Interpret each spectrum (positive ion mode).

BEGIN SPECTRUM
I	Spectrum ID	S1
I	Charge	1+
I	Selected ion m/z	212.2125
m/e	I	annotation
212.213	39	C12H26N3+ precursor
170.191	94	C11H24N+ (CH2N2 lost)
167.155	23	C10H19N2+ (C2H7N lost)
141.139	34	C8H17N2+ (C4H9N lost)
126.128	24	C8H16N+ (C4H10N2 lost)
100.112	21	C6H14N+
97.101	31	C7H13+
83.086	28	C6H11+
73.040	100
69.070	22	C5H9+
END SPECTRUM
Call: C12H26N3+; most likely C12H25N3 as [M+H]+. No structure assigned. A better scan would help confirm this. Confidence 0.82. Eluted at 238 s.

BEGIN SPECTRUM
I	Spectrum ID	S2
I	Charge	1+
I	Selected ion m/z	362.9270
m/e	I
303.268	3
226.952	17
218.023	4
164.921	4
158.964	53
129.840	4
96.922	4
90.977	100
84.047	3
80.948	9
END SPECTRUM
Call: Likely salt cluster ion: C5H5O10Na6+. Confidence 0.94. Eluted at 238 s.

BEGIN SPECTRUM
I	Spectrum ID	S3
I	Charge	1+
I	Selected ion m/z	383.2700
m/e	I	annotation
289.326	3
193.142	14
192.139	100	C12H18NO+
178.958	5
146.934	4
137.057	4
119.049	13	C8H7O+ from *C(=O)c1cccc(C)c1
90.977	5
89.060	4
64.978	6
END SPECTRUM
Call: Likely DEET, CCN(CC)C(=O)c1cccc(C)c1 (C12H17NO, [2M+H]+). Class: Benzene and substituted derivatives. Another ion of the same compound would help confirm this. Confidence 0.86. Eluted at 240 s.

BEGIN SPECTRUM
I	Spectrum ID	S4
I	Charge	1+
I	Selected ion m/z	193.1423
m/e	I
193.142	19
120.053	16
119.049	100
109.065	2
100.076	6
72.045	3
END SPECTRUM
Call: Ion formula C12H18NO+; adduct and structure open. Class: Benzene and substituted derivatives. What was isolated is the M+1 isotope of that ion. Confidence 0.98. Eluted at 241 s.

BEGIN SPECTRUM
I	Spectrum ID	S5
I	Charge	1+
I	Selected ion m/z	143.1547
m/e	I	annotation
143.155	16	C8H19N2+ precursor
121.966	13
114.115	100
100.112	82	C6H14N+ (C2H5N lost)
88.023	14
85.076	9	C4H9N2+ (C4H10 lost)
84.960	52
79.018	38
72.081	23	C4H10N+ (C4H9N lost)
70.013	13
END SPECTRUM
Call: C8H19N2+; most likely C8H18N2 as [M+H]+. No structure assigned. Confidence 0.74. Eluted at 242 s.

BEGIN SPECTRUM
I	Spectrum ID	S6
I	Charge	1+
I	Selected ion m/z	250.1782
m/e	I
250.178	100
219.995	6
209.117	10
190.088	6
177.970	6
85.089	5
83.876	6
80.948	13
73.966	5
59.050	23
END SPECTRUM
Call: Ion formula C13H25NNaO2+; adduct and structure open. Another ion of the same compound would help confirm this. Eluted at 243 s.

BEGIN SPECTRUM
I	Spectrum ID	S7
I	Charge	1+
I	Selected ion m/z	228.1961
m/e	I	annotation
212.066	100
193.159	28	C13H21O+ (H2O + NH3 lost)
175.149	61	C13H19+ (2 H2O + NH3 lost)
133.102	27	C10H13+ (C3H13NO2 lost)
109.101	56	C8H13+
97.101	28	C7H13+
95.086	78	C7H11+
83.086	38	C6H11+
81.070	42	C6H9+
69.070	24	C5H9+
END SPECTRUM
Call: Ion formula C13H26NO2+; adduct and structure open. Class: Fatty Acyls. Confidence 1.00. Eluted at 244 s.

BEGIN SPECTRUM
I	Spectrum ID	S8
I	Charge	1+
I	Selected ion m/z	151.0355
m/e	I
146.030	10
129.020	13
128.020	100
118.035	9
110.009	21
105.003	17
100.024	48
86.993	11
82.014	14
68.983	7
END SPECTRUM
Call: Likely magnesium adduct ion: MgC5H7N2O2+. Confidence 0.79. Eluted at 245 s.

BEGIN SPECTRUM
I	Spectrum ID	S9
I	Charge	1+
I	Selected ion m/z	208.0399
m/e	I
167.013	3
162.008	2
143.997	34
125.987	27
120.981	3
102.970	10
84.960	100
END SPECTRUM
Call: Likely calcium adduct ion: CaC7H10N3O2+. Confidence 0.80. Eluted at 247 s.

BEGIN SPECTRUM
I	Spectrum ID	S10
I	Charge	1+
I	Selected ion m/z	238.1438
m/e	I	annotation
238.144	73	C13H20NO3+ precursor
179.126	8
178.123	100	C11H16NO+ (C2H4O2 lost)
147.068	10
135.045	8	C8H7O2+
123.081	12	C8H11O+
121.101	7	C9H13+
109.065	8	C7H9O+
89.060	8
58.066	9	C3H8N+
END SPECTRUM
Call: Tentative composition C13H20NO3+. Confidence 0.61. Eluted at 248 s.

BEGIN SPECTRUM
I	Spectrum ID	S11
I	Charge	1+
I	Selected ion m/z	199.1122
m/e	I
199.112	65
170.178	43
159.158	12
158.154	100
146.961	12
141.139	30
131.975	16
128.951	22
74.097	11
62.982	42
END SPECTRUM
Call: Tentative composition C14H15O+. Another ion of the same compound would help confirm this. Some main peaks are unassigned, so the spectrum may be mixed. Eluted at 249 s.

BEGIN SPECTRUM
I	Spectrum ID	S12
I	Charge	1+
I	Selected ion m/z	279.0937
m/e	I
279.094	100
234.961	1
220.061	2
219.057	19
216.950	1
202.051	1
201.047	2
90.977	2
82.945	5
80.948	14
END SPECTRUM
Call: Tentative composition C18H16OP+. A better scan would help confirm this. Eluted at 253 s.

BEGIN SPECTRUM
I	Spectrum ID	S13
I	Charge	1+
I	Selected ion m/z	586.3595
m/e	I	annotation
358.282	20
357.279	100	C24H37O2+
299.130	5
247.170	9	C16H23O2+
215.180	7	C16H23+
161.132	8	C12H17+
141.019	17	C6H5O4+
135.117	8	C10H15+
133.102	6	C10H13+
121.101	8	C9H13+
END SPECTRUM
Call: Tentatively chenodeoxycholoyl-24-O-(beta-glucuronate), CC(CCC(=O)OC1OC(C(=O)O)C(O)C(O)C1O)C1CCC2C3C(O)CC4CC(O)CCC4(C)C3CCC12C or a related isomer (C30H48O10, [M+NH4]+). Class: Steroids and steroid derivatives. Confidence 0.51. Eluted at 256 s.
Chance of each structure for C30H48O10 [M+NH4]+: chenodeoxycholoyl-24-O-(beta-glucuronate), CC(CCC(=O)OC1OC(C(=O)O)C(O)C(O)C1O)C1CCC2C3C(O)CC4CC(O)CCC4(C)C3CCC12C 23%; hyodeoxycholate 6-O-(beta-glucuronate), CC(CCC(=O)O)C1CCC2C3CC(OC4OC(C(=O)O)C(O)C(O)C4O)C4CC(O)CCC4(C)C3CCC12C 9%; CC(CCC(=O)O)C1CCC2C3C(O)CC4CC(OC5OC(C(=O)O)C(O)C(O)C5O)CCC4(C)C3CCC12C 7%; deoxycholic acid 3-glucuronide, CC(CCC(=O)O)C1CCC2C3CCC4CC(OC5OC(C(=O)O)C(O)C(O)C5O)CCC4(C)C3CC(O)C12C 5%; deoxycholoyl-24-O-(beta-glucuronate), CC(CCC(=O)OC1OC(C(=O)O)C(O)C(O)C1O)C1CCC2C3CCC4CC(O)CCC4(C)C3CC(O)C12C 4%; not listed 52%

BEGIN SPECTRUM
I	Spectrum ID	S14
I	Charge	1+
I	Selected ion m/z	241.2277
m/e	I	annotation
241.228	100	C14H29N2O+ precursor
198.222	9	C13H28N+ (HNCO lost)
113.060	39
111.117	8	C8H15+
97.101	11	C7H13+
83.086	12	C6H11+
73.040	89	C2H5N2O+
69.070	15	C5H9+
61.040	16
55.018	12	C3H3O+
END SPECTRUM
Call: C14H29N2O+; most likely C14H28N2O as [M+H]+. No structure assigned. Confidence 0.71. Eluted at 256 s.

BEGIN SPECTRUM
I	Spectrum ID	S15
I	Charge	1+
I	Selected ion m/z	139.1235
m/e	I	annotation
139.123	100	C8H15N2+ precursor
116.972	4
113.964	5
111.092	6	C6H11N2+ (C2H4 lost)
98.097	9	C6H12N+ (C2H3N lost)
97.076	8	C5H9N2+ (C3H6 lost)
74.097	19	C4H12N+ (C4H3N lost)
72.938	3
70.065	8	C4H8N+ (C4H7N lost)
56.965	7
END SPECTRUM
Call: Tentative composition C8H15N2+. A better scan would help confirm this. Confidence 0.72. Eluted at 258 s.

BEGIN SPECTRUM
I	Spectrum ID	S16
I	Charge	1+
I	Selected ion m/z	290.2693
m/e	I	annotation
290.269	100	C16H36NO3+ precursor
243.251	6
242.248	35	C15H32NO+ (CH4O2 lost)
122.081	6	C4H12NO3+
118.087	4	C5H12NO2+
90.977	5
88.076	7	C4H10NO+
74.060	7	C3H8NO+
58.066	6	C3H8N+
56.050	5	C3H6N+
END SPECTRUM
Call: C16H36NO3+; most likely C16H35NO3 as [M+H]+. No structure assigned. Class: Organonitrogen compounds. Confidence 0.89. Eluted at 260 s.
Chance of each structure for C16H35NO3 [M+H]+: N,N-bis(2-hydroxyethyl)dodecan-1-amine oxide, CCCCCCCCCCCC[N+]([O-])(CCO)CCO 49%; not listed 51%

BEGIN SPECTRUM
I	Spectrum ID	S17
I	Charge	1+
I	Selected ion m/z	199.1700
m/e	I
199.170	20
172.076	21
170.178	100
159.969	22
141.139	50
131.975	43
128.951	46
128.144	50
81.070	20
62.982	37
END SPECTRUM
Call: Small ions: 141.139 C8H17N2+, 128.144 C8H18N+, 81.070 C6H9+. No formula scored well. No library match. Eluted at 261 s.

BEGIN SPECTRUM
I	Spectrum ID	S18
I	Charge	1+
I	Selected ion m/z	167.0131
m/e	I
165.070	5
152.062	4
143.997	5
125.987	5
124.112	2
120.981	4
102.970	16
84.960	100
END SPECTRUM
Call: Likely inorganic or metal-containing ion. Confidence 0.80. Eluted at 261 s.

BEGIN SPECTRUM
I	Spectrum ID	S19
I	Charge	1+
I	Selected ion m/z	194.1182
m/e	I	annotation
194.118	100	C11H16NO2+ precursor
172.978	4
149.962	5
136.048	6
135.117	19	C10H15+ (CHNO2 lost)
135.044	52	C8H7O2+ (C3H9N lost)
130.017	13
93.070	4	C7H9+
89.060	8
58.066	18	C3H8N+
END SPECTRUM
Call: Tentative composition C11H16NO2+. Confidence 0.62. Eluted at 262 s.
Chance of each structure: (3-carboxyphenyl)methyl-trimethylazanium, C[N+](C)(C)Cc1cccc(C(=O)O)c1 as [M]+ 34%; (4-carboxyphenyl)methyl-trimethylazanium, C[N+](C)(C)Cc1ccc(C(=O)O)cc1 as [M]+ 12%; 1,3-Benzodioxolylbutanamine, CCC(N)Cc1ccc2c(c1)OCO2 as [M+H]+ 5%; not listed 49%

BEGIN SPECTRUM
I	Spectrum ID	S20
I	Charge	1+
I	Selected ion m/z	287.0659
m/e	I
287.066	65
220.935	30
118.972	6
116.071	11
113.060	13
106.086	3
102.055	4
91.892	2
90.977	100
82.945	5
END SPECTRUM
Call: Likely inorganic or metal-containing ion. A better scan would help confirm this. Confidence 0.78. Eluted at 262 s.

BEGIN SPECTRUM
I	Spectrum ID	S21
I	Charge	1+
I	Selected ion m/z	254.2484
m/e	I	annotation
254.248	100	C16H32NO+ precursor
232.928	22
212.237	44	C14H30N+ (C2H2O lost)
137.097	40	C9H13O+
123.081	22	C8H11O+
121.101	42	C9H13+
97.101	28	C7H13+
95.086	23	C7H11+
83.086	45	C6H11+
69.070	52	C5H9+
END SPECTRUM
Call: C16H32NO+; most likely C16H31NO as [M+H]+. No structure assigned. Confidence 0.86. Eluted at 266 s.
Chance of each structure for C16H31NO [M+H]+: N-[(E)-tetradec-2-enyl]acetamide, CCCCCCCCCCCC=CCNC(C)=O 22%; not listed 78%

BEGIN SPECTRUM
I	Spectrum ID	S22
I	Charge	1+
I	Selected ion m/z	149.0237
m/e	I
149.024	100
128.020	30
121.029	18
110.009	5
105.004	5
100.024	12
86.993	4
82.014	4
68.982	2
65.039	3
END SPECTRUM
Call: Ion formula C8H5O3+; adduct and structure open. Eluted at 266 s.

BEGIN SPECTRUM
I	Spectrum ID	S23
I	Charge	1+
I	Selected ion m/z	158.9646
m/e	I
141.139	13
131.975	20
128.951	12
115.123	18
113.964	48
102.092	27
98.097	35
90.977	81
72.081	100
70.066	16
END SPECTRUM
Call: Likely inorganic or metal-containing ion. A better scan would help confirm this. Confidence 0.78. Eluted at 267 s.

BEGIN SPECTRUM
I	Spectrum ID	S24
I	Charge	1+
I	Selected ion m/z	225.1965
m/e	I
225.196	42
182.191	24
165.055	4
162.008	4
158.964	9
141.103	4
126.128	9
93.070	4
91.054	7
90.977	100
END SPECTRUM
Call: Ion formula C13H25N2O+; adduct and structure open. A better scan would help confirm this. Some main peaks are unassigned, so the spectrum may be mixed. Eluted at 270 s.

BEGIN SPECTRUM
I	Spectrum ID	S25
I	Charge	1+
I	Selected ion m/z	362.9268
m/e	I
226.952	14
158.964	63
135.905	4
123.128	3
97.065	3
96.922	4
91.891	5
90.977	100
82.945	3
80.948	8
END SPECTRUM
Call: Likely inorganic or metal-containing ion. Confidence 0.80. Eluted at 270 s.

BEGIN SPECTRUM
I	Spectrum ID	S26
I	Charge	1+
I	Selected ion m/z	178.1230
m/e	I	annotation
178.123	100	C11H16NO+ precursor
119.049	47	C8H7O+ (C3H9N lost)
113.964	7
91.054	6	C7H7+ (C4H9NO lost)
89.060	6
88.022	15
64.978	11
58.066	18	C3H8N+
57.034	16	C3H5O+
56.965	6
END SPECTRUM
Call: C11H16NO+; most likely C11H15NO as [M+H]+. No structure assigned. A better scan would help confirm this. Confidence 0.92. Eluted at 271 s.

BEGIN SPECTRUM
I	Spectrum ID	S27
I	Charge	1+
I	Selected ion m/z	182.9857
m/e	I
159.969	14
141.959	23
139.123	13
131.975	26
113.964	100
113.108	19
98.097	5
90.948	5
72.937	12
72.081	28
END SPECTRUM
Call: Likely inorganic or metal-containing ion. Confidence 0.80. Eluted at 272 s.

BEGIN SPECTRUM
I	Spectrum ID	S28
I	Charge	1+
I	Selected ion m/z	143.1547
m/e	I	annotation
143.155	15	C8H19N2+ precursor
121.966	40
114.115	91
100.112	100	C6H14N+ (C2H5N lost)
88.023	21
85.076	9	C4H9N2+ (C4H10 lost)
84.960	46
79.018	50
72.081	33	C4H10N+ (C4H9N lost)
70.013	14
END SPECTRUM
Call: C8H19N2+; most likely C8H18N2 as [M+H]+. No structure assigned. Confidence 0.81. Eluted at 274 s.

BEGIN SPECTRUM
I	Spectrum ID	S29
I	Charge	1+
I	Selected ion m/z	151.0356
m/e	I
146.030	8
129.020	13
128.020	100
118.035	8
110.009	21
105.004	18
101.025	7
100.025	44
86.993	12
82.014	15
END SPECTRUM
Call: Likely magnesium adduct ion: MgC5H7N2O2+. Confidence 0.79. Eluted at 277 s.

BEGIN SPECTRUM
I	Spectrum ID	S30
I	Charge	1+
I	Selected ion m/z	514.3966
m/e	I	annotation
159.138	33	C9H19O2+
147.102	8	C7H15O3+
115.112	7	C7H15O+
103.076	22	C5H11O2+
101.096	14	C6H13O+
89.060	43	C4H9O2+
87.081	6	C5H11O+
87.044	6	C4H7O2+
59.050	100	C3H7O+
57.070	15	C4H9+
END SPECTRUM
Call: Tentative composition C25H56NO9+. Confidence 0.58. Eluted at 279 s.

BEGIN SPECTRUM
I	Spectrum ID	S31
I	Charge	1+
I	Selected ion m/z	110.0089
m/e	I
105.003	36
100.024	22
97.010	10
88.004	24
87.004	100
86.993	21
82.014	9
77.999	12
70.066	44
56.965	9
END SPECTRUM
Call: Likely magnesium adduct ion: MgC3H4NO2+. Confidence 0.78. Eluted at 279 s.

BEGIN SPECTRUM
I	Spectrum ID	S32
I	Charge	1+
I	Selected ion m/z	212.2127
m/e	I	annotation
212.213	100	C12H26N3+ precursor
167.155	57	C10H19N2+ (C2H7N lost)
141.139	100	C8H17N2+ (C4H9N lost)
126.128	65	C8H16N+ (C4H10N2 lost)
100.112	51	C6H14N+
98.097	30	C6H12N+
96.081	36	C6H10N+
88.953	33
72.081	35	C4H10N+
70.066	28	C4H8N+
END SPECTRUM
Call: C12H26N3+; most likely C12H25N3 as [M+H]+. No structure assigned. Confidence 0.87. Eluted at 281 s.

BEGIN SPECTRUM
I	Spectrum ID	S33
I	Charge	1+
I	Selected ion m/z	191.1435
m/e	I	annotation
191.143	14	C13H19O+ precursor
149.096	42	C10H13O+ (C3H6 lost)
146.030	11
135.081	76	C9H11O+ (C4H8 lost)
128.020	100
121.065	13	C8H9O+ (C5H10 lost)
119.049	35	C8H7O+ (C5H12 lost)
110.009	19
107.049	29	C7H7O+ (C6H12 lost)
100.024	11
END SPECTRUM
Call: Tentative composition C13H19O+. The call may need more than this one scan. Confidence 0.84. Eluted at 281 s.

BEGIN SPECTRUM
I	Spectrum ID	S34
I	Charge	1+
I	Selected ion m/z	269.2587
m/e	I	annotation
269.259	100	C16H33N2O+ precursor
226.254	14	C15H32N+ (HNCO lost)
135.003	13
97.101	15	C7H13+
83.086	22	C6H11+
73.040	74	C2H5N2O+
71.086	9	C5H11+
69.070	20	C5H9+
61.040	15
57.070	7	C4H9+
END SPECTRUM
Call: C16H33N2O+; most likely C16H32N2O as [M+H]+. No structure assigned. Confidence 0.79. Eluted at 282 s.

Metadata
Organism: Homo sapiens
MS platform: Q Exactive
Run details: material: serum
Study: U19 T1000 Serum Untargeted Metabolomics
